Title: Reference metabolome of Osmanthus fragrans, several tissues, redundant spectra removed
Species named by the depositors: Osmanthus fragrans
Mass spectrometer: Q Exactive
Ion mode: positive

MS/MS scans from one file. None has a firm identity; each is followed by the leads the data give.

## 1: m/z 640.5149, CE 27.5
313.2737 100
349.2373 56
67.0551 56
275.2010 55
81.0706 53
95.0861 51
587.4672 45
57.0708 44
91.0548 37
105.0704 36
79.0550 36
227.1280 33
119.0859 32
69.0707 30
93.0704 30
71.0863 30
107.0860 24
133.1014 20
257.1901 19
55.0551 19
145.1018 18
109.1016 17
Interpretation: Ion formula probably C37H70NO7+.
Peak assignments: 55.0551 = C4H7+; 57.0708 = C4H9+; 67.0551 = C5H7+; 69.0707 = C5H9+; 71.0863 = C5H11+; 79.0550 = C6H7+; 81.0706 = C6H9+; 91.0548 = C7H7+; 93.0704 = C7H9+; 95.0861 = C7H11+; 105.0704 = C8H9+; 107.0860 = C8H11+; 109.1016 = C8H13+; 119.0859 = C9H11+; 133.1014 = C10H13+; 145.1018 = C11H13+; 227.1280 = C12H19O4+; 257.1901 = C18H25O+; 275.2010 = C18H27O2+; 313.2737 = C19H37O3+; 349.2373 = C21H33O4+; 587.4672 = C37H63O5+ (2 H2O + NH3 lost)

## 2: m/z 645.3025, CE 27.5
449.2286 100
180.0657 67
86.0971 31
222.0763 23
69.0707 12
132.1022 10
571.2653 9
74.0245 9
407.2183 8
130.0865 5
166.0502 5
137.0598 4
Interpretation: Low-mass fragments fit 132.1022 C6H14NO2+, 86.0971 C5H12N+. Often a marker: 86.0971 (leucine or isoleucine immonium); isomers are possible. Ranked ion formulas (unconfirmed): C33H45N2O11+, score 0.19.

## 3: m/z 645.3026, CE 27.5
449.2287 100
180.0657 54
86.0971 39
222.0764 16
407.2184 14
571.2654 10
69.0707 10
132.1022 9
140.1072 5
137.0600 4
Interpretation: Low-mass fragments fit 132.1022 C6H14NO2+, 86.0971 C5H12N+. Often a marker: 86.0971 (leucine or isoleucine immonium); isomers are possible. Ranked ion formulas (unconfirmed): C33H45N2O11+, score 0.21.

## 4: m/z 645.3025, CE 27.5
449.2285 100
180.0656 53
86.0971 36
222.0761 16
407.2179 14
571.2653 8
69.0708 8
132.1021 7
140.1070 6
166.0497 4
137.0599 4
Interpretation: Low-mass fragments fit 140.1070 C8H14NO+, 132.1021 C6H14NO2+, 86.0971 C5H12N+. Often a marker: 86.0971 (leucine or isoleucine immonium); isomers are possible. Ranked ion formulas (unconfirmed): C33H45N2O11+, score 0.21.

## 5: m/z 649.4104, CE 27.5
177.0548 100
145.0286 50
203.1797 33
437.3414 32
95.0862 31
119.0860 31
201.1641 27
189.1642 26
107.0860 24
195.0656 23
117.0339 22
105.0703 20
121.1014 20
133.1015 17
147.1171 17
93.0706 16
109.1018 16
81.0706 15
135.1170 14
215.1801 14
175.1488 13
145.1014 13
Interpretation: [M+H]+ of C40H56O7; a weak lead is Eucalyptolic acid, COc1cc(C=CC(=O)OC2C(O)CC3(C)C(CCC4(C)C3CC=C3C5CC(C)(C)CCC5(C(=O)O)CCC34C)C2(C)C)ccc1O or something close to it. Likely class: Prenol lipids. Estimated probability 0.52.
Peak assignments: 81.0706 = C6H9+; 93.0706 = C7H9+; 95.0862 = C7H11+; 105.0703 = C8H9+; 107.0860 = C8H11+; 109.1018 = C8H13+; 117.0339 = C8H5O+; 119.0860 = C9H11+; 121.1014 = C9H13+; 133.1015 = C10H13+; 135.1170 = C10H15+; 145.0286 = C9H5O2+; 145.1014 = C11H13+; 147.1171 = C11H15+; 175.1488 = C13H19+; 177.0548 = C10H9O3+; 189.1642 = C14H21+; 195.0656 = C10H11O4+; 201.1641 = C15H21+; 203.1797 = C15H23+; 215.1801 = C16H23+; 437.3414 = C30H45O2+

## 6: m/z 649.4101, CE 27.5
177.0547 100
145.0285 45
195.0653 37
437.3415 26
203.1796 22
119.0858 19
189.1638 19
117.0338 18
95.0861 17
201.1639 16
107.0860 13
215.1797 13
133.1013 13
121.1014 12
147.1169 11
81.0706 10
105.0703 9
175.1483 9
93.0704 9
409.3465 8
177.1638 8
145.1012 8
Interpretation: [M+H]+ of C40H56O7; a weak lead is Eucalyptolic acid, COc1cc(C=CC(=O)OC2C(O)CC3(C)C(CCC4(C)C3CC=C3C5CC(C)(C)CCC5(C(=O)O)CCC34C)C2(C)C)ccc1O or something close to it. Likely class: Prenol lipids. Estimated probability 0.52.
Peak assignments: 81.0706 = C6H9+; 93.0704 = C7H9+; 95.0861 = C7H11+; 105.0703 = C8H9+; 107.0860 = C8H11+; 117.0338 = C8H5O+; 119.0858 = C9H11+; 121.1014 = C9H13+; 133.1013 = C10H13+; 145.0285 = C9H5O2+; 145.1012 = C11H13+; 147.1169 = C11H15+; 175.1483 = C13H19+; 177.0547 = C10H9O3+; 177.1638 = C13H21+; 189.1638 = C14H21+; 195.0653 = C10H11O4+; 201.1639 = C15H21+; 203.1796 = C15H23+; 215.1797 = C16H23+; 409.3465 = C29H45O+; 437.3415 = C30H45O2+

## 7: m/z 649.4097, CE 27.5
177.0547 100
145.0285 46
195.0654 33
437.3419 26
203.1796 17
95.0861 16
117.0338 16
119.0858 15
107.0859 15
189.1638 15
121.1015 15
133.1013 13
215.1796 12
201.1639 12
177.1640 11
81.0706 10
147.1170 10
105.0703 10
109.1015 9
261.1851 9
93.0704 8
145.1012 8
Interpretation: [M+H]+ of C40H56O7; a weak lead is Eucalyptolic acid, COc1cc(C=CC(=O)OC2C(O)CC3(C)C(CCC4(C)C3CC=C3C5CC(C)(C)CCC5(C(=O)O)CCC34C)C2(C)C)ccc1O or something close to it. Likely class: Prenol lipids. Estimated probability 0.52.
Peak assignments: 81.0706 = C6H9+; 93.0704 = C7H9+; 95.0861 = C7H11+; 105.0703 = C8H9+; 107.0859 = C8H11+; 109.1015 = C8H13+; 117.0338 = C8H5O+; 119.0858 = C9H11+; 121.1015 = C9H13+; 133.1013 = C10H13+; 145.0285 = C9H5O2+; 145.1012 = C11H13+; 147.1170 = C11H15+; 177.0547 = C10H9O3+; 177.1640 = C13H21+; 189.1638 = C14H21+; 195.0654 = C10H11O4+; 201.1639 = C15H21+; 203.1796 = C15H23+; 215.1796 = C16H23+; 261.1851 = C17H25O2+; 437.3419 = C30H45O2+

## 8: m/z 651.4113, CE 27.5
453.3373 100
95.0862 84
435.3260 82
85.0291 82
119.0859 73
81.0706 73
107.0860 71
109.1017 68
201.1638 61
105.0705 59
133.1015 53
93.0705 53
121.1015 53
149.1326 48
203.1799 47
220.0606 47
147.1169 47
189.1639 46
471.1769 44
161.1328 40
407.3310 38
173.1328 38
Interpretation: [M+H]+ of C36H58O10; probably Arjunglucoside II, CC1(C)CCC2(C(=O)OC3OC(CO)C(O)C(O)C3O)CCC3(C)C(=CCC4C5(C)CC(O)C(O)C(C)(CO)C5CCC43C)C2C1 or a near isomer. Likely class: Prenol lipids. Estimated probability 0.70.
Peak assignments: 81.0706 = C6H9+; 85.0291 = C4H5O2+; 93.0705 = C7H9+; 95.0862 = C7H11+; 105.0705 = C8H9+; 107.0860 = C8H11+; 109.1017 = C8H13+; 119.0859 = C9H11+; 121.1015 = C9H13+; 133.1015 = C10H13+; 147.1169 = C11H15+; 149.1326 = C11H17+; 161.1328 = C12H17+; 173.1328 = C13H17+; 189.1639 = C14H21+; 201.1638 = C15H21+; 203.1799 = C15H23+; 407.3310 = C29H43O+; 453.3373 = C30H45O3+

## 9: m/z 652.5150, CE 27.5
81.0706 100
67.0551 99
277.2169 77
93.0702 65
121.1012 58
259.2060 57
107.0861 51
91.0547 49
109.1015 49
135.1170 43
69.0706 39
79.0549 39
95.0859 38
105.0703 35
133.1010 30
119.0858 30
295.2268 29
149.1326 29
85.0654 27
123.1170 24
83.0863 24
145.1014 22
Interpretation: Ion C38H70NO7+, likely [M+NH4]+ of C38H66O7; structure open. Estimated probability 0.71.
Peak assignments: 67.0551 = C5H7+; 69.0706 = C5H9+; 79.0549 = C6H7+; 81.0706 = C6H9+; 83.0863 = C6H11+; 85.0654 = C5H9O+; 91.0547 = C7H7+; 93.0702 = C7H9+; 95.0859 = C7H11+; 105.0703 = C8H9+; 107.0861 = C8H11+; 109.1015 = C8H13+; 119.0858 = C9H11+; 121.1012 = C9H13+; 123.1170 = C9H15+; 133.1010 = C10H13+; 135.1170 = C10H15+; 145.1014 = C11H13+; 149.1326 = C11H17+; 259.2060 = C18H27O+; 277.2169 = C18H29O2+; 295.2268 = C18H31O3+

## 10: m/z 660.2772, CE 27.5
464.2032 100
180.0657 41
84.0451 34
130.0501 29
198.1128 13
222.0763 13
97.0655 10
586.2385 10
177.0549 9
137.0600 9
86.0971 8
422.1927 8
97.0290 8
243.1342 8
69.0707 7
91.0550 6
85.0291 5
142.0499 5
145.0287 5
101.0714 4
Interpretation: Low-mass fragments fit 142.0499 C6H8NO3+, 130.0501 C5H8NO3+, 97.0655 C6H9O+, 97.0290 C5H5O2+, 86.0971 C5H12N+, 85.0291 C4H5O2+, 84.0451 C4H6NO+. Often a marker: 84.0451 (glutamate or glutamine fragment); isomers are possible. Ranked ion formulas (unconfirmed): C32H42N3O12+, score 0.16.

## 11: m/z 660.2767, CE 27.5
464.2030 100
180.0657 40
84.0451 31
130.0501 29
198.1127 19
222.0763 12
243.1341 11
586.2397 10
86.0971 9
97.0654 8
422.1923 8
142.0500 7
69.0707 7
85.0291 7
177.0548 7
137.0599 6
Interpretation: Low-mass fragments fit 142.0500 C6H8NO3+, 130.0501 C5H8NO3+, 97.0654 C6H9O+, 86.0971 C5H12N+, 85.0291 C4H5O2+, 84.0451 C4H6NO+. Often a marker: 84.0451 (glutamate or glutamine fragment); isomers are possible. Ranked ion formulas (unconfirmed): C32H42N3O12+, score 0.13.

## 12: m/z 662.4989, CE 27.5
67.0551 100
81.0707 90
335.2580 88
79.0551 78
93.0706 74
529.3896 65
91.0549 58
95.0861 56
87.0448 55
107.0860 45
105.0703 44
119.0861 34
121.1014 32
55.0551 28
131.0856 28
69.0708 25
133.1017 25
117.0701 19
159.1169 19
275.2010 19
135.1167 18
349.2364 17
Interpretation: Ion formula probably C39H68NO7+. Estimated probability 0.59.
Peak assignments: 55.0551 = C4H7+; 67.0551 = C5H7+; 69.0708 = C5H9+; 79.0551 = C6H7+; 81.0707 = C6H9+; 87.0448 = C4H7O2+; 91.0549 = C7H7+; 93.0706 = C7H9+; 95.0861 = C7H11+; 105.0703 = C8H9+; 107.0860 = C8H11+; 117.0701 = C9H9+; 119.0861 = C9H11+; 121.1014 = C9H13+; 131.0856 = C10H11+; 133.1017 = C10H13+; 135.1167 = C10H15+; 159.1169 = C12H15+; 275.2010 = C18H27O2+; 335.2580 = C21H35O3+; 529.3896 = C33H53O5+

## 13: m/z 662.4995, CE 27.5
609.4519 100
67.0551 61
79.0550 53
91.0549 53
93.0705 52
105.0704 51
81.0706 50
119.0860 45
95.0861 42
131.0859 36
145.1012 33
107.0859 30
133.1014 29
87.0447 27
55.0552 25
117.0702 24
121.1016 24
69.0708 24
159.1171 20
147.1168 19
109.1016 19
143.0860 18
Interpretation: Ion formula probably C39H68NO7+. Estimated probability 0.56.
Peak assignments: 55.0552 = C4H7+; 67.0551 = C5H7+; 69.0708 = C5H9+; 79.0550 = C6H7+; 81.0706 = C6H9+; 87.0447 = C4H7O2+; 91.0549 = C7H7+; 93.0705 = C7H9+; 95.0861 = C7H11+; 105.0704 = C8H9+; 107.0859 = C8H11+; 109.1016 = C8H13+; 117.0702 = C9H9+; 119.0860 = C9H11+; 121.1016 = C9H13+; 131.0859 = C10H11+; 133.1014 = C10H13+; 143.0860 = C11H11+; 145.1012 = C11H13+; 147.1168 = C11H15+; 159.1171 = C12H15+; 609.4519 = C39H61O5+ (2 H2O + NH3 lost)

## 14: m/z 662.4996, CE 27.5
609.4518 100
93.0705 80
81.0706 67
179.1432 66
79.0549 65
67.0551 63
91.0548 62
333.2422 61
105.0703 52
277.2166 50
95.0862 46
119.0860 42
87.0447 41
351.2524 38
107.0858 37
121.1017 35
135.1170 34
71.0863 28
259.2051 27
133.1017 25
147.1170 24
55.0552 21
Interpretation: Ion formula probably C39H68NO7+. Estimated probability 0.56.
Peak assignments: 55.0552 = C4H7+; 67.0551 = C5H7+; 71.0863 = C5H11+; 79.0549 = C6H7+; 81.0706 = C6H9+; 87.0447 = C4H7O2+; 91.0548 = C7H7+; 93.0705 = C7H9+; 95.0862 = C7H11+; 105.0703 = C8H9+; 107.0858 = C8H11+; 119.0860 = C9H11+; 121.1017 = C9H13+; 133.1017 = C10H13+; 135.1170 = C10H15+; 147.1170 = C11H15+; 179.1432 = C12H19O+; 277.2166 = C18H29O2+; 333.2422 = C21H33O3+; 609.4518 = C39H61O5+ (2 H2O + NH3 lost)

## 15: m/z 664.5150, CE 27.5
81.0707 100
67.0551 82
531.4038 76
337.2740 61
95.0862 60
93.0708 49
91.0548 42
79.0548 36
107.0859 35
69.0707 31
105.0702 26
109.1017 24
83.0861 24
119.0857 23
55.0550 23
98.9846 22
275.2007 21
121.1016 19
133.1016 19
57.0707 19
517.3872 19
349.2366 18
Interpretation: Ion formula probably C39H70NO7+.
Peak assignments: 55.0550 = C4H7+; 57.0707 = C4H9+; 67.0551 = C5H7+; 69.0707 = C5H9+; 79.0548 = C6H7+; 81.0707 = C6H9+; 83.0861 = C6H11+; 91.0548 = C7H7+; 93.0708 = C7H9+; 95.0862 = C7H11+; 105.0702 = C8H9+; 107.0859 = C8H11+; 109.1017 = C8H13+; 119.0857 = C9H11+; 121.1016 = C9H13+; 133.1016 = C10H13+; 275.2007 = C18H27O2+; 337.2740 = C21H37O3+

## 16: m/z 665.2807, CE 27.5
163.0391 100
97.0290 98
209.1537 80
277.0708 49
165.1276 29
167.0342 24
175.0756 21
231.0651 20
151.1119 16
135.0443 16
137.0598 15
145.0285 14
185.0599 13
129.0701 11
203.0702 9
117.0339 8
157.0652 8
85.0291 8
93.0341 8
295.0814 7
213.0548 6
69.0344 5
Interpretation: Ranked ion formulas (unconfirmed): C33H45O14+, score 0.82. Top candidate: [M+H]+ of C33H44O14. Under C33H45O14+: fragments: 295.0814 C14H15O7+, 277.0708 C14H13O6+, 231.0651 C13H11O4+, 213.0548 C13H9O3+, 209.1537 C13H21O2+, 203.0702 C12H11O3+, 185.0599 C12H9O2+, 175.0756 C11H11O2+, 167.0342 C8H7O4+, 165.1276 C11H17O+, 163.0391 C9H7O3+, 157.0652 C11H9O+, 151.1119 C10H15O+, 145.0285 C9H5O2+, 137.0598 C8H9O2+, 135.0443 C8H7O2+, 129.0701 C10H9+, 117.0339 C8H5O+, 97.0290 C5H5O2+, 93.0341 C6H5O+, 85.0291 C4H5O2+, 69.0344 C4H5O+.

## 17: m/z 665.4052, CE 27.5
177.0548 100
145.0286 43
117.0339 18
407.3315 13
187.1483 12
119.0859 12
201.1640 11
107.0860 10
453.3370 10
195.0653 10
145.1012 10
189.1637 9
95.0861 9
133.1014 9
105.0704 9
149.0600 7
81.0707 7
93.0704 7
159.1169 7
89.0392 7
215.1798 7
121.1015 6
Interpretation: Ion C40H57O8+, likely [M+H]+ of C40H56O8; structure open. Likely class: Prenol lipids. Estimated probability 0.98.
Peak assignments: 81.0707 = C6H9+; 89.0392 = C7H5+; 93.0704 = C7H9+; 95.0861 = C7H11+; 105.0704 = C8H9+; 107.0860 = C8H11+; 117.0339 = C8H5O+; 119.0859 = C9H11+; 121.1015 = C9H13+; 133.1014 = C10H13+; 145.0286 = C9H5O2+; 145.1012 = C11H13+; 149.0600 = C9H9O2+; 159.1169 = C12H15+; 177.0548 = C10H9O3+; 187.1483 = C14H19+; 189.1637 = C14H21+; 195.0653 = C10H11O4+; 201.1640 = C15H21+; 215.1798 = C16H23+; 407.3315 = C29H43O+; 453.3370 = C30H45O3+
Possible structures for C40H56O8 [M+H]+ (probability): 3-O-trans-Feruloyleuscaphic acid, COc1cc(C=CC(=O)OC2C(O)CC3(C)C(CCC4(C)C3CC=C3C5C(C(=O)O)(CCC(C)C5(C)O)CCC34C)C2(C)C)ccc1O, p=0.14; COc1cc(C=CC(=O)OCC2(C)C(O)C(O)CC3(C)C2CCC2(C)C3CC=C3C4CC(C)(C)CCC4(C(=O)O)CCC32C)ccc1O (in silico), p=0.03; not listed, p=0.83

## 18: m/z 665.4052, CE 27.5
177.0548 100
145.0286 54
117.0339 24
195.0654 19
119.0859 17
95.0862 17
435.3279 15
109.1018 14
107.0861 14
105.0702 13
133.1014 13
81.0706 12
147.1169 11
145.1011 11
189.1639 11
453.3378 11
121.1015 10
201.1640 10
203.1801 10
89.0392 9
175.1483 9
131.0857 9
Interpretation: Ion C40H57O8+, likely [M+H]+ of C40H56O8; structure open. Likely class: Prenol lipids. Estimated probability 0.97.
Peak assignments: 81.0706 = C6H9+; 89.0392 = C7H5+; 95.0862 = C7H11+; 105.0702 = C8H9+; 107.0861 = C8H11+; 109.1018 = C8H13+; 117.0339 = C8H5O+; 119.0859 = C9H11+; 121.1015 = C9H13+; 131.0857 = C10H11+; 133.1014 = C10H13+; 145.0286 = C9H5O2+; 145.1011 = C11H13+; 147.1169 = C11H15+; 175.1483 = C13H19+; 177.0548 = C10H9O3+; 189.1639 = C14H21+; 195.0654 = C10H11O4+; 201.1640 = C15H21+; 203.1801 = C15H23+; 435.3279 = C30H43O2+; 453.3378 = C30H45O3+
Possible structures for C40H56O8 [M+H]+ (probability): 3-O-trans-Feruloyleuscaphic acid, COc1cc(C=CC(=O)OC2C(O)CC3(C)C(CCC4(C)C3CC=C3C5C(C(=O)O)(CCC(C)C5(C)O)CCC34C)C2(C)C)ccc1O, p=0.14; COc1cc(C=CC(=O)OCC2(C)C(O)C(O)CC3(C)C2CCC2(C)C3CC=C3C4CC(C)(C)CCC4(C(=O)O)CCC32C)ccc1O (in silico), p=0.03; not listed, p=0.83

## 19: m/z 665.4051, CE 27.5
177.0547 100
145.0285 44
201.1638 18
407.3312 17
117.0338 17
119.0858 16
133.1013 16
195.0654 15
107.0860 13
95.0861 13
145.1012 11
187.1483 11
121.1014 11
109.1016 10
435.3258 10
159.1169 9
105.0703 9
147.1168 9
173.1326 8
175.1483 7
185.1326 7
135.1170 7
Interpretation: Ion C40H57O8+, likely [M+H]+ of C40H56O8; structure open. Likely class: Prenol lipids. Estimated probability 0.97.
Peak assignments: 95.0861 = C7H11+; 105.0703 = C8H9+; 107.0860 = C8H11+; 109.1016 = C8H13+; 117.0338 = C8H5O+; 119.0858 = C9H11+; 121.1014 = C9H13+; 133.1013 = C10H13+; 135.1170 = C10H15+; 145.0285 = C9H5O2+; 145.1012 = C11H13+; 147.1168 = C11H15+; 159.1169 = C12H15+; 173.1326 = C13H17+; 175.1483 = C13H19+; 177.0547 = C10H9O3+; 185.1326 = C14H17+; 187.1483 = C14H19+; 195.0654 = C10H11O4+; 201.1638 = C15H21+; 407.3312 = C29H43O+; 435.3258 = C30H43O2+
Possible structures for C40H56O8 [M+H]+ (probability): 3-O-trans-Feruloyleuscaphic acid, COc1cc(C=CC(=O)OC2C(O)CC3(C)C(CCC4(C)C3CC=C3C5C(C(=O)O)(CCC(C)C5(C)O)CCC34C)C2(C)C)ccc1O, p=0.14; COc1cc(C=CC(=O)OCC2(C)C(O)C(O)CC3(C)C2CCC2(C)C3CC=C3C4CC(C)(C)CCC4(C(=O)O)CCC32C)ccc1O (in silico), p=0.03; not listed, p=0.83

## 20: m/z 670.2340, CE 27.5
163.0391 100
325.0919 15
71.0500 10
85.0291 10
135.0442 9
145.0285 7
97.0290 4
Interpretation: Ion C30H40NO16+, likely [M+NH4]+ of C30H36O16; structure open. Estimated probability 0.86.
Peak assignments: 71.0500 = C4H7O+; 85.0291 = C4H5O2+; 97.0290 = C5H5O2+; 135.0442 = C8H7O2+; 145.0285 = C9H5O2+; 163.0391 = C9H7O3+; 325.0919 = C15H17O8+

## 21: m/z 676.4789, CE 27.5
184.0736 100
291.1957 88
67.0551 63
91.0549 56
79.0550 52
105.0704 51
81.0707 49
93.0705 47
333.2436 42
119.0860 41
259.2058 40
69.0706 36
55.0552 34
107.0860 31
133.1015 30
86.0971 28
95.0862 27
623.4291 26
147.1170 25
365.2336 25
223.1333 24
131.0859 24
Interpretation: Low-mass fragments fit 147.1170 C11H15+, 133.1015 C10H13+, 131.0859 C10H11+, 119.0860 C9H11+, 107.0860 C8H11+, 105.0704 C8H9+, 95.0862 C7H11+, 93.0705 C7H9+, 91.0549 C7H7+, 86.0971 C5H12N+. Often a marker: 91.0549 (benzyl or tropylium); isomers are possible.

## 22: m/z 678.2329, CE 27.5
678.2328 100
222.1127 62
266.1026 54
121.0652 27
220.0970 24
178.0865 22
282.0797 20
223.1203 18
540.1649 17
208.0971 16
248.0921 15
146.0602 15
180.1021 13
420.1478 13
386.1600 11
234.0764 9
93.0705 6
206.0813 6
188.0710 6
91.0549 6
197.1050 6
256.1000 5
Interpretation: Low-mass fragments fit 121.0652 C8H9O+, 93.0705 C7H9+, 91.0549 C7H7+.
